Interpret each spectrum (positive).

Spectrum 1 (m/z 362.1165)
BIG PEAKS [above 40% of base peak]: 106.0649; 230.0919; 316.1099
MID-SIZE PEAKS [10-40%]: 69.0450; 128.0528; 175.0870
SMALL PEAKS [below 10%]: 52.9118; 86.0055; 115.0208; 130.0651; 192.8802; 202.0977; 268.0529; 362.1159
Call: Fragment formulas: 230.0919 C12H12N3O2+, 128.0528 C6H10NS+, 106.0649 C7H8N+. [M+H]+ of C17H19N3O4S; a weak lead is Metampicillin, C=NC(C(O)=NC1C(=O)N2C1SC(C)(C)C2C(=O)O)c1ccccc1 or something close to it. Estimated probability 0.53. It comes off at 3.4 min.
Ranked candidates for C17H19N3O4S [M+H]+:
  Metampicillin, C=NC(C(O)=NC1C(=O)N2C1SC(C)(C)C2C(=O)O)c1ccccc1: 46%
  CC1(C)SC2C(N3C(=O)NC(c4ccccc4)C3=O)CN2C1C(=O)O: 28%
  something else: 26%

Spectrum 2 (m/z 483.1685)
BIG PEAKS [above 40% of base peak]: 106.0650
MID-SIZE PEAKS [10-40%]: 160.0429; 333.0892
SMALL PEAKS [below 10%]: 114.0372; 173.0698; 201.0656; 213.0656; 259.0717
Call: Main product ions: 333.0892 C16H17N2O4S+, 259.0717 C13H11N2O4+, 160.0429 C6H10NO2S+, 106.0650 C7H8N+. [M+H]+ of C24H26N4O5S; a weak lead is CC1(C)SC2C(NC(=O)C(NC(=O)C(N)c3ccccc3)c3ccccc3)C(=O)N2C1C(=O)O or something close to it. Class: Peptidomimetics. Estimated probability 0.53. It comes off at 3.8 min.
Ranked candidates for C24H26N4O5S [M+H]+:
  CC1(C)SC2C(NC(=O)C(NC(=O)C(N)c3ccccc3)c3ccccc3)C(=O)N2C1C(=O)O: 53%
  CC1(C)SC2C(NC(=O)C(N)c3ccccc3)C(=O)N2C1C(=O)NC(C(=O)O)c1ccccc1: 8%
  something else: 39%

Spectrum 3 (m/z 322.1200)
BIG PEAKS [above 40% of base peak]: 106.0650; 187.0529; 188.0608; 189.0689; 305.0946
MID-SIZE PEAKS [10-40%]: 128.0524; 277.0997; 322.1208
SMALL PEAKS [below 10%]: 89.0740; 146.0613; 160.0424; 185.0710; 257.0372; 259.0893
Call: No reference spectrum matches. No confident formula. Precursor loses NH3 to 305.0946, CH3NO to 277.0997. It comes off at 3.8 min.

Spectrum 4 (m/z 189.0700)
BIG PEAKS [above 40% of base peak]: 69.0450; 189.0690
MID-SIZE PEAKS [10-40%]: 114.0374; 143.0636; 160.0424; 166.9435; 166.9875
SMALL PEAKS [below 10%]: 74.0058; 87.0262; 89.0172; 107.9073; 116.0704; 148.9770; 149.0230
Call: Fragments: 160.0424 C6H10NO2S+, 114.0374 C5H8NS+, 69.0450 C3H5N2+. Likely formula C7H12N2O2S ([M+H]+, ion C7H13N2O2S+). Class: Carboxylic acids and derivatives. Estimated probability 0.89. It comes off at 3.8 min.

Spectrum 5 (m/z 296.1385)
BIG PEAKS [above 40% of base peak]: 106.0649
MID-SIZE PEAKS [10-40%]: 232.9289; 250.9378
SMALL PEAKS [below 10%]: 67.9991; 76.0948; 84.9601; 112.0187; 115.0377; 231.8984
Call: Tentative composition C17H18N3O2+. Estimated probability 0.70. It comes off at 3.8 min.

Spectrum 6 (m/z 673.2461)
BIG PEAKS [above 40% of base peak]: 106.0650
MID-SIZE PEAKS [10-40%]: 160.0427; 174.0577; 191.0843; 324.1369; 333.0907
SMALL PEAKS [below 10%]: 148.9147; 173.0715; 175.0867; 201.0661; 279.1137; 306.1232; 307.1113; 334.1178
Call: Assigned ions: 191.0843 C7H15N2O2S+, 175.0867 C10H11N2O+, 174.0577 C7H12NO2S+, 173.0715 C10H9N2O+, 160.0427 C6H10NO2S+, 106.0650 C7H8N+. [M+H]+ of C31H40N6O7S2; a weak lead is CC1(C)SC(CNC(=O)C(NC(=O)C(NC(=O)C(N)c2ccccc2)C2NC(C(=O)O)C(C)(C)S2)c2ccccc2)NC1C(=O)O or something close to it. Class: Carboxylic acids and derivatives. Estimated probability 0.52. It comes off at 4.0 min.
Ranked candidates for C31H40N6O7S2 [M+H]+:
  CC1(C)SC(CNC(=O)C(NC(=O)C(NC(=O)C(N)c2ccccc2)C2NC(C(=O)O)C(C)(C)S2)c2ccccc2)NC1C(=O)O: 23%
  something else: 77%

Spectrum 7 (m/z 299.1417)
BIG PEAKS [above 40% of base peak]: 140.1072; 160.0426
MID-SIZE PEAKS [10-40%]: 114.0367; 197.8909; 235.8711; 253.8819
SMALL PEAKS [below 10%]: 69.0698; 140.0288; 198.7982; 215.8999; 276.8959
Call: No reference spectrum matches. No confident formula. It comes off at 5.3 min.

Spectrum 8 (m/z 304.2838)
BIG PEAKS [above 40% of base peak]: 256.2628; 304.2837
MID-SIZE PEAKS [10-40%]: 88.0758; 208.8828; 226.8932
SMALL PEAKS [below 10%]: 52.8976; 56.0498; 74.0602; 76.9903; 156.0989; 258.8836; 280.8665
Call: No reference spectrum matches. No confident formula. It comes off at 5.3 min.

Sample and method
Organism listed for the study: Mus musculus
Instrument: Q Exactive
Study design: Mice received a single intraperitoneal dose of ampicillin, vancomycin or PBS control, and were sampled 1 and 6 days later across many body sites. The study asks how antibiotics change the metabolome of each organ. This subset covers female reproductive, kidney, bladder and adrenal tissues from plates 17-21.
Sample: method: C18 reverse phase, positive ESI, Q Exactive
Project: ABX 3D Mouse Plates 17-21
Accession: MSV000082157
